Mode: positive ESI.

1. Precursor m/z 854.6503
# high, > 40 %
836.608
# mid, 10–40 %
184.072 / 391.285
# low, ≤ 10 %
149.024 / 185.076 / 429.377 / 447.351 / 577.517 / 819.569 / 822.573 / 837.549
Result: Tentative composition C52H88NO8+. Another ion of the same compound would help confirm this. Eluted at 5.6 min.

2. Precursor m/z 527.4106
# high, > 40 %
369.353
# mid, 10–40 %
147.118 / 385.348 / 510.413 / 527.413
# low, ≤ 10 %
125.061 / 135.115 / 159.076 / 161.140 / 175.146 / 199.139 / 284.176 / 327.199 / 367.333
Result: Tentative composition C34H55O4+. (p = 0.69). Eluted at 5.6 min.
Peaks: 369.353 C27H45+; 385.348 C27H45O+; 527.413 precursor

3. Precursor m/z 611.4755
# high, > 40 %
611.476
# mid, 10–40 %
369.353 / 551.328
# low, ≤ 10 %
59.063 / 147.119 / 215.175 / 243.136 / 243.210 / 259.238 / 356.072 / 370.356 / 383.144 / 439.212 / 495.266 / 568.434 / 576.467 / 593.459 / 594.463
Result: Tentative composition C38H63N2O4+. Another ion of the same compound would help confirm this. Eluted at 5.7 min.

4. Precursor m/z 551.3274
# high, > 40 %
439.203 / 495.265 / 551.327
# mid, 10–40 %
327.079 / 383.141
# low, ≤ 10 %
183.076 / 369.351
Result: [M+H]+ of C34H47O4P; best candidate, uncertain: bis(2,4-ditert-butylphenyl) phenyl phosphate, CC(C)(C)c1ccc(OP(=O)(Oc2ccccc2)Oc2ccc(C(C)(C)C)cc2C(C)(C)C)c(C(C)(C)C)c1. (p = 0.55). Eluted at 5.7 min.
Possible structures for C34H47O4P [M+H]+ (probability): bis(2,4-ditert-butylphenyl) phenyl phosphate, CC(C)(C)c1ccc(OP(=O)(Oc2ccccc2)Oc2ccc(C(C)(C)C)cc2C(C)(C)C)c(C(C)(C)C)c1, p=55%; not listed, p=45%
Peaks: 327.079 C18H16O4P+; 383.141 C22H24O4P+; 439.203 C26H32O4P+; 495.265 C30H40O4P+ loss of C4H8; 551.327 precursor

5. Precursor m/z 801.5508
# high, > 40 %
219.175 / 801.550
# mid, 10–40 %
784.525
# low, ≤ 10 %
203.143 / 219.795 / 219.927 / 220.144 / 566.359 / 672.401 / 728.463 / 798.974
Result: [M+NH4]+ of C48H69N3O6; best candidate, uncertain: Irganox 3114, CC(C)(C)c1cc(Cn2c(=O)n(Cc3cc(C(C)(C)C)c(O)c(C(C)(C)C)c3)c(=O)n(Cc3cc(C(C)(C)C)c(O)c(C(C)(C)C)c3)c2=O)cc(C(C)(C)C)c1O. (p = 0.66). Eluted at 5.7 min.
Possible structures for C48H69N3O6 [M+NH4]+ (probability): Irganox 3114, CC(C)(C)c1cc(Cn2c(=O)n(Cc3cc(C(C)(C)C)c(O)c(C(C)(C)C)c3)c(=O)n(Cc3cc(C(C)(C)C)c(O)c(C(C)(C)C)c3)c2=O)cc(C(C)(C)C)c1O, p=66%; not listed, p=34%
Peaks: 203.143 C14H19O+; 219.175 C15H23O+; 220.144 C12H18N3O+; 728.463 C44H62N3O6+ loss of C4H11N; 784.525 C48H70N3O6+ loss of NH3; 801.550 precursor

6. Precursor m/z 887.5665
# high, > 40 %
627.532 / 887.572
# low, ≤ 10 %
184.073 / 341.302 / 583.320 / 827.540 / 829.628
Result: A weak lead: PI 38:4, C47H83O13P, [M+H]+. (p = 0.60). Eluted at 5.9 min.
Peaks: 627.532 C41H71O4+; 887.572 precursor

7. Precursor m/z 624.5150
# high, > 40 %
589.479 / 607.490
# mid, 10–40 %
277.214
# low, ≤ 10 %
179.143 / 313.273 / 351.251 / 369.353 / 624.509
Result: Tentative composition C37H70NO6+. Another ion of the same compound would help confirm this. Eluted at 6.0 min.

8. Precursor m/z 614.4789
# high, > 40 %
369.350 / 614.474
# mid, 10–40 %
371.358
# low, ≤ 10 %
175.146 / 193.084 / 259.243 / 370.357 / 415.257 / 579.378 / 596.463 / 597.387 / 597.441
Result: Tentative composition C38H64NO5+. This scan alone may not settle the call. (p = 0.83). Eluted at 6.1 min.
Peaks: 369.350 C27H45+; 371.358 C26H45N+•; 614.474 precursor

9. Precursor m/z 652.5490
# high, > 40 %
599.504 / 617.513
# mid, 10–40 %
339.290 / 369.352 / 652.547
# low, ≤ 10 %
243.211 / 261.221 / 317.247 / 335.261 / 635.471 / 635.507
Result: Tentative composition C39H74NO6+. Eluted at 6.1 min.
Peaks: 261.221 C18H29O+; 339.290 C21H39O3+; 599.504 C39H67O4+ loss of 2 H2O + NH3; 617.513 C39H69O5+ loss of H2O + NH3; 652.547 precursor

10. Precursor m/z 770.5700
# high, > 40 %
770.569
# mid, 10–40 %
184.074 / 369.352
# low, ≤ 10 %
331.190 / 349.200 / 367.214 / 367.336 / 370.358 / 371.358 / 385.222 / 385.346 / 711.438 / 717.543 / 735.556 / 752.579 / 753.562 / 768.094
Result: Tentative composition C43H81NO8P+. Likely class: Glycerophospholipids. (p = 0.80). Eluted at 6.1 min.
Peaks: 184.074 C5H15NO4P+; 349.200 C20H29O5+; 367.336 C27H43+; 369.352 C27H45+; 717.543 C40H78O8P+ loss of C3H3N; 735.556 C43H78NO6P+•; 770.569 precursor

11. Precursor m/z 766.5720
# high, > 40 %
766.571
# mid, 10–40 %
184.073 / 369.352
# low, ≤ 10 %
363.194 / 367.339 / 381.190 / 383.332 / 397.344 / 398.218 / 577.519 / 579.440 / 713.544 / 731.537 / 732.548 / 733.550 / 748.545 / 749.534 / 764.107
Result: Tentative composition C44H81NO7P+. This scan alone may not settle the call. (p = 0.80). Eluted at 6.2 min.
Peaks: 184.073 C5H15NO4P+; 369.352 C27H45+; 383.332 C27H43O+; 577.519 C37H69O4+; 579.440 C31H64O7P+; 731.537 C44H76O6P+ loss of H2O + NH3; 732.548 C44H77O6P+•; 766.571 precursor

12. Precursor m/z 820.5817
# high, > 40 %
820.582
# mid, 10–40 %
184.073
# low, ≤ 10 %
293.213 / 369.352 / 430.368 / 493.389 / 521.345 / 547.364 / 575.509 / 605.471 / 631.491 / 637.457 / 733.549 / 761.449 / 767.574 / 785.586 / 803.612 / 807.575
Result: Tentative composition C47H83NO8P+. Eluted at 6.2 min.

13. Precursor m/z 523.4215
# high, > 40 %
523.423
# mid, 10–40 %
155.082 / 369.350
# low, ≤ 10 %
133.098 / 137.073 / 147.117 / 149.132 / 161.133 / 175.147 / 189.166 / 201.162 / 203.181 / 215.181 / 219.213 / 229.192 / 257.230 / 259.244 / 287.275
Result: Small ions: 161.133 C12H17+, 147.117 C11H15+. No formula scored well. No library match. Eluted at 6.2 min.

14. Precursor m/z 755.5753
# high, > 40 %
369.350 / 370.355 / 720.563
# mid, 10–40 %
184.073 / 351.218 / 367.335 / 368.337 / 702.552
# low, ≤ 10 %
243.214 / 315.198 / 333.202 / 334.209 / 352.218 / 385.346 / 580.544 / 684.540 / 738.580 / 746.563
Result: Ranked ion formulas (unconfirmed): C42H79N2O9+ (89% of fragment height). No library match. Eluted at 6.4 min.

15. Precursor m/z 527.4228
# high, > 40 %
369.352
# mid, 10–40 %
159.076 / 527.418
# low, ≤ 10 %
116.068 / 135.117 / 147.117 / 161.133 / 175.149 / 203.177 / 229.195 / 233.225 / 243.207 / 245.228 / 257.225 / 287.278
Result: Tentative composition C33H55N2O3+. (p = 0.58). Eluted at 6.5 min.
Peaks: 147.117 C11H15+; 159.076 C6H11N2O3+; 161.133 C12H17+; 369.352 C27H45+; 527.418 precursor

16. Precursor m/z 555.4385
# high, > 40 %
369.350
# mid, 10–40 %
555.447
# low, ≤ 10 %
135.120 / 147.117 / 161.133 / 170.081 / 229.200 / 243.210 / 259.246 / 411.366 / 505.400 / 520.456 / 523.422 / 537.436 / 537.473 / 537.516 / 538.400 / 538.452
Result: Small ions: 161.133 C12H17+, 147.117 C11H15+. No formula scored well. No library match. Eluted at 6.5 min.

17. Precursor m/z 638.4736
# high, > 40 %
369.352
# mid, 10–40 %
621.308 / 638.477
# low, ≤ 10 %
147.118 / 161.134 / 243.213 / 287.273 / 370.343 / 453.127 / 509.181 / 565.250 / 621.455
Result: Ion C40H64NO5+, likely [M+NH4]+ of C40H60O5; structure open. (p = 0.76). Eluted at 6.5 min.
Peaks: 369.352 C27H45+; 621.455 C40H61O5+ loss of NH3; 638.477 precursor

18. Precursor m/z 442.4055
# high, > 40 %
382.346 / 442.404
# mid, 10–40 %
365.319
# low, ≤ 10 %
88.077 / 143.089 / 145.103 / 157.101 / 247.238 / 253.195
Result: Ranked ion formulas (unconfirmed): C30H52NO+ (56% of fragment height). The first would be C30H51NO as [M+H]+. If C30H52NO+: fragment formulas: 382.346 C27H44N+, 365.319 C27H41+. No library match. Eluted at 6.5 min.

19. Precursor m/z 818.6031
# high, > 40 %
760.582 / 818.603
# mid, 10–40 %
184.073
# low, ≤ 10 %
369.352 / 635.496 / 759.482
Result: Probably PC O-40:7, C48H84NO7P, as [M+H]+. (p = 0.82). Eluted at 6.7 min.
Peaks: 184.073 C5H15NO4P+; 760.582 C46H81O6P+•; 818.603 precursor

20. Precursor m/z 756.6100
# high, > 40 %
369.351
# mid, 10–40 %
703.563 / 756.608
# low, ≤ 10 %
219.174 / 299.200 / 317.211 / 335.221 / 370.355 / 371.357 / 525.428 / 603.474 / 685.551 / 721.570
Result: [M+NH4]+ of C47H78O6; best candidate, uncertain: CCCCCC(O)C=CC1C(O)CC(O)C1CC(=O)CCCCC(=O)OC1CCC2(C)C(=CCC3C2CCC2(C)C(C(C)CCCC(C)C)CCC32)C1. (p = 0.56). Eluted at 6.8 min.
Possible structures for C47H78O6 [M+NH4]+ (probability): CCCCCC(O)C=CC1C(O)CC(O)C1CC(=O)CCCCC(=O)OC1CCC2(C)C(=CCC3C2CCC2(C)C(C(C)CCCC(C)C)CCC32)C1, p=56%; CCCCCC(O)C=CC1OC(O)CC(O)C1CC=CCCCC(=O)OC1CCC2(C)C(=CCC3C2CCC2(C)C(C(C)CCCC(C)C)CCC32)C1, p=25%; not listed, p=19%
Peaks: 317.211 C20H29O3+; 335.221 C20H31O4+; 369.351 C27H45+; 703.563 C47H75O4+ loss of 2 H2O + NH3; 756.608 precursor

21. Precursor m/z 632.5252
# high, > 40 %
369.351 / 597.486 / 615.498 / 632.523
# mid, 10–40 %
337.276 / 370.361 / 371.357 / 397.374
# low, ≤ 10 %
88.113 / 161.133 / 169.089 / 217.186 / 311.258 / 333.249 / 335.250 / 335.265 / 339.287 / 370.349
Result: Ion C39H70NO5+, likely [M+NH4]+ of C39H66O5; structure open. Likely class: Glycerolipids. (p = 0.90). Eluted at 7.1 min.
Peaks: 161.133 C12H17+; 311.258 C19H35O3+; 337.276 C21H37O3+; 369.351 C27H45+; 370.349 C26H44N+; 370.361 C27H46+•; 597.486 C39H65O4+ loss of H2O + NH3; 615.498 C39H67O5+ loss of NH3; 632.523 precursor

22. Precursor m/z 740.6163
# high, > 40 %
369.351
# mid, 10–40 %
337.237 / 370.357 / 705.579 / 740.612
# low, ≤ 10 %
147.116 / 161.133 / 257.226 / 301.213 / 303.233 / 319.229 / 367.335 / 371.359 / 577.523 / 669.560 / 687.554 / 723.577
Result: Ion C47H82NO5+, likely [M+NH4]+ of C47H78O5; structure open. (p = 0.78). Eluted at 7.2 min.
Possible structures for C47H78O5 [M+NH4]+ (probability): CCCCCC(O)C=CC1C(O)CC(=O)C1CCCCCCC(=O)OC1CCC2(C)C(=CCC3C2CCC2(C)C(C(C)CCCC(C)C)CCC32)C1, p=30%; not listed, p=70%
Peaks: 319.229 C20H31O3+; 337.237 C20H33O4+; 369.351 C27H45+; 669.560 C47H73O2+ loss of H9NO3; 705.579 C47H77O4+ loss of H2O + NH3; 740.612 precursor

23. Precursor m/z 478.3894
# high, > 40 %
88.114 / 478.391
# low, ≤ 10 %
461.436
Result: Tentative composition C29H52NO4+. Some main peaks are unassigned, so the spectrum may be mixed. Eluted at 7.2 min.

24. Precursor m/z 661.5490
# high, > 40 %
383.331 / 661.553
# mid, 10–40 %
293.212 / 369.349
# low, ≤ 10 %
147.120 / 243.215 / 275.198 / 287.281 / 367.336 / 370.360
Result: Ranked ion formulas (unconfirmed): C40H73N2O5+ (83% of fragment height). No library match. Eluted at 7.4 min.

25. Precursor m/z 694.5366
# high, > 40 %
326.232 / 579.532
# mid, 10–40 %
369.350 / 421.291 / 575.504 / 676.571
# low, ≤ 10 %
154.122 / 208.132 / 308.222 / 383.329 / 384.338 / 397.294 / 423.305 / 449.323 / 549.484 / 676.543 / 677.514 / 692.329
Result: Tentative composition C37H77NO8P+. (p = 0.76). Eluted at 7.4 min.
Peaks: 208.132 C12H18NO2+; 308.222 C18H30NO3+; 326.232 C18H32NO4+; 369.350 C27H45+; 677.514 C37H74O8P+ loss of NH3

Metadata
Source: Rattus norvegicus
Method: reversed phase LC-QTOF
Material: plasma
Feeding state: Fed
Genotype: low capacity runner
Time: 52 weeks of diet
Treatment: ad libitum feeding
Data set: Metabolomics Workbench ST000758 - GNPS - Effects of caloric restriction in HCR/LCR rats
